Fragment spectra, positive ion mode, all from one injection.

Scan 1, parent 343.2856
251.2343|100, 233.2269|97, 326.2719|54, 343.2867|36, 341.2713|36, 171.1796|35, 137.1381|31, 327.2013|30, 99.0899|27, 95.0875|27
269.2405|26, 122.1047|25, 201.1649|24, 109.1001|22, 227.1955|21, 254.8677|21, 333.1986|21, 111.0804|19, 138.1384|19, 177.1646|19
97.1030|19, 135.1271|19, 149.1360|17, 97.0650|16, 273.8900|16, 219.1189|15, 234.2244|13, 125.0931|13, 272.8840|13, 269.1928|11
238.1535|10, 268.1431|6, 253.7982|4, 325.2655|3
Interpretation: Ion formula probably C20H39O4+. This scan alone may not settle the call. Much of the strong signal is not assigned to this ion. RT 423 s.

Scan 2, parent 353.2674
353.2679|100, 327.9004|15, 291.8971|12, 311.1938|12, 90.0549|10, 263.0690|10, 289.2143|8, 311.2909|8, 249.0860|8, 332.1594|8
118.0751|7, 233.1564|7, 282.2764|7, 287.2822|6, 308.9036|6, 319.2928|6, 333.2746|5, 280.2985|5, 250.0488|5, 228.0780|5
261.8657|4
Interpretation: Ion formula probably C19H38NaO4+. This ion alone may not settle the call. RT 429 s.

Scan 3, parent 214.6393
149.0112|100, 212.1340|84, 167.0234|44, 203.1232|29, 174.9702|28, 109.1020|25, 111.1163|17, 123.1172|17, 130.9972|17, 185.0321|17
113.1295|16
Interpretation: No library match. Formula: undetermined. RT 432 s.

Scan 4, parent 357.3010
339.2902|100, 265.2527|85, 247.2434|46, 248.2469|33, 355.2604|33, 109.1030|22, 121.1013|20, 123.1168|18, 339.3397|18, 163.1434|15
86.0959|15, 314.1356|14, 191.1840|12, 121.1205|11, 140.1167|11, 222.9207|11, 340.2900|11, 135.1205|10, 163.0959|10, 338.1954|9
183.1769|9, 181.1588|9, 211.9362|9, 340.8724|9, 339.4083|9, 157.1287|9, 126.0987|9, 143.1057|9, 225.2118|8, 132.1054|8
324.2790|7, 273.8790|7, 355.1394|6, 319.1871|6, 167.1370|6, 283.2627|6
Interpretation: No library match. Formula: undetermined. Losses from the precursor: H2O to 339.2902. Small ions: 109.1030 C8H13+, 86.0959 C5H12N+. RT 437 s.

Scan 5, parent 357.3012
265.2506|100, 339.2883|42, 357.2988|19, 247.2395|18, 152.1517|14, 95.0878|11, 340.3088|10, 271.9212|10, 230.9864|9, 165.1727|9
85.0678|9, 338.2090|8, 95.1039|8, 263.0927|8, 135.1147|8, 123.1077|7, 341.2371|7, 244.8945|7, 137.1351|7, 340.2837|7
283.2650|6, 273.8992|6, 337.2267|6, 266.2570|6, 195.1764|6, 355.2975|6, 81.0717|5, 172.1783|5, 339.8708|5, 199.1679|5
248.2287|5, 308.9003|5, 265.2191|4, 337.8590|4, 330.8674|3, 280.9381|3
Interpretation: Likely formula C21H40O4 ([M+H]+, ion C21H41O4+). RT 443 s.
Fragment ions: 81.0717 = C6H9+; 195.1764 = C13H23O+; 199.1679 = C12H23O2+; 247.2395 = C18H31+; 265.2506 = C18H33O+; 283.2650 = C18H35O2+; 339.2883 = C21H39O3+; 357.2988 = precursor

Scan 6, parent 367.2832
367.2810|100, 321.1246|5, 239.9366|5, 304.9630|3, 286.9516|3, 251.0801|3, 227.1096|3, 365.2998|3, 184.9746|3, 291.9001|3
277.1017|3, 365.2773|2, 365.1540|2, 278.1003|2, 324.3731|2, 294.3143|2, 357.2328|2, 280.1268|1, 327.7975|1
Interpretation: Ion formula probably C20H40NaO4+. This ion alone may not settle the call. RT 444 s.

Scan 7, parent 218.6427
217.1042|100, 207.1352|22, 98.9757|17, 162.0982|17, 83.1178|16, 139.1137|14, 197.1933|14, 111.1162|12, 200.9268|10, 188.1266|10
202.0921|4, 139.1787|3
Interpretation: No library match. Formula: undetermined. RT 446 s.

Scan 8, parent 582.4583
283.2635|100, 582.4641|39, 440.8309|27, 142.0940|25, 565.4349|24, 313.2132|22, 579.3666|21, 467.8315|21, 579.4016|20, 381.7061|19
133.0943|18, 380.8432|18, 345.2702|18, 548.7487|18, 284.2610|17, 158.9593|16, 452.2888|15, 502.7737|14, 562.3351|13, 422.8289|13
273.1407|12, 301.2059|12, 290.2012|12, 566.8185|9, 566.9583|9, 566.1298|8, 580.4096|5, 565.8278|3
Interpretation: Composition C30H64NO9+; not identified further. This scan alone may not settle the call. RT 457 s.

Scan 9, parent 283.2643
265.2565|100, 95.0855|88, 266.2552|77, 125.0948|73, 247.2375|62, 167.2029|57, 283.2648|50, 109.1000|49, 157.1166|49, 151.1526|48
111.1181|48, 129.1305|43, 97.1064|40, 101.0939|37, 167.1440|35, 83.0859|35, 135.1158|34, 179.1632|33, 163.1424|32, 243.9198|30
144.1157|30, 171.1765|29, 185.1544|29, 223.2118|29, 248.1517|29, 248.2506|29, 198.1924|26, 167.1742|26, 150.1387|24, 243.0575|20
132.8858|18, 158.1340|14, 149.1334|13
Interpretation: Ion formula probably C18H35O2+. RT 462 s.

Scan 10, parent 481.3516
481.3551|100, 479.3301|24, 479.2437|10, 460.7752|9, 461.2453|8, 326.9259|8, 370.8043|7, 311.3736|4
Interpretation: Composition C26H50NaO6+; not identified further. This ion alone may not settle the call. RT 467 s.

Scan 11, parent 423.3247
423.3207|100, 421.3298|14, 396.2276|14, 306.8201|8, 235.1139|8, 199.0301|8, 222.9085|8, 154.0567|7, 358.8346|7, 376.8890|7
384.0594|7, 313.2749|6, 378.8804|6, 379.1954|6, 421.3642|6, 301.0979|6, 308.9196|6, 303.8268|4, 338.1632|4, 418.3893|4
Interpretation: Ion formula probably C27H44NaO2+. This ion alone may not settle the call. RT 489 s.

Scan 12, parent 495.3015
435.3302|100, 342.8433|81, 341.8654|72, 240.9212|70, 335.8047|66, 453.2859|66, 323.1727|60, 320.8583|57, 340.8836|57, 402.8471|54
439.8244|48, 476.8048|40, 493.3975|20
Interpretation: Composition C29H45NaO3P+; not identified further. This ion alone may not settle the call. RT 502 s.

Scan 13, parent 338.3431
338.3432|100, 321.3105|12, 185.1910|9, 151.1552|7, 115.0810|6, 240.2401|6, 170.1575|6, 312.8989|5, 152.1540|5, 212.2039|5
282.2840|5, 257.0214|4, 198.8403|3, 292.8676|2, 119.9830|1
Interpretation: Composition C22H44NO+; not identified further. This scan alone may not settle the call. RT 504 s.

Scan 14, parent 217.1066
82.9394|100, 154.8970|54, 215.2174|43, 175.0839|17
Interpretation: Likely inorganic or metal-containing ion. This scan alone may not settle the call. RT 509 s.

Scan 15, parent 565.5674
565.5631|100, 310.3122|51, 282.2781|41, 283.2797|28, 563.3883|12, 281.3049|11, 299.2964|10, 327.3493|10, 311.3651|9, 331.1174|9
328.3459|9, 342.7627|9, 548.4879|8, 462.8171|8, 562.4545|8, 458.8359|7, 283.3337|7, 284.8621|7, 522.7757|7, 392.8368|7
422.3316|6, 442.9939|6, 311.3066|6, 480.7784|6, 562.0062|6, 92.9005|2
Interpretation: [M+H]+ of C36H72N2O2; a weak lead is N-[2-(hexadecanoylamino)ethyl]octadecanamide, CCCCCCCCCCCCCCCCCC(=O)NCCNC(=O)CCCCCCCCCCCCCCC or something close to it. This scan alone may not settle the call. RT 515 s.
Fragment ions: 282.2781 = C18H36NO+; 283.3337 = C20H43+; 299.2964 = C19H39O2+; 310.3122 = C20H40NO+; 311.3066 = C19H39N2O+; 311.3651 = C22H47+; 565.5631 = precursor
Structure candidates for C36H72N2O2 [M+H]+, most likely first: N-[2-(hexadecanoylamino)ethyl]octadecanamide, CCCCCCCCCCCCCCCCCC(=O)NCCNC(=O)CCCCCCCCCCCCCCC: 0.69; none of these: 0.31

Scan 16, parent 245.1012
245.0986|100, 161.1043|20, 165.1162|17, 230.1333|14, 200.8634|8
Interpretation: Ion formula probably C10H14N4NaO2+. RT 515 s.

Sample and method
Sample origin: Homo sapiens
Acquired on: maXis
Clinical group: healthy
Method: C18 reverse phase, ESI positive, maXis
Material: facial skin swab
Extract: ethanol-water 1:1
Dataset: Shiseido skin samples
Keywords: skin, beauty products
